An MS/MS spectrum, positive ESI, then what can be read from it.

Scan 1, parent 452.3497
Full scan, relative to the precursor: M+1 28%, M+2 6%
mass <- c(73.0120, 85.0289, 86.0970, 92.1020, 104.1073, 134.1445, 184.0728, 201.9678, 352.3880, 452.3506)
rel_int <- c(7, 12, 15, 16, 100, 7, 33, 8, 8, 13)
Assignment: Likely formula C23H50NO5P ([M+H]+, ion C23H51NO5P+). Retention time: 109 s. Collision energy 30.
Ranked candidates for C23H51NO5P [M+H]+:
- CCCCCCCCCCCCCCCCC(O)COP(=O)(O)OCC[N+](C)(C)C, p=13%
- not listed, p=87%

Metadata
Organism or sample type: Homo sapiens
Instrument: Thermo Q Exactive Orbitrap
Extract: MeOH:MeCN:H2O (5:3:2)
Method: lipidomics, positive mode
Material: cultured CD34+-derived reticulocytes
Data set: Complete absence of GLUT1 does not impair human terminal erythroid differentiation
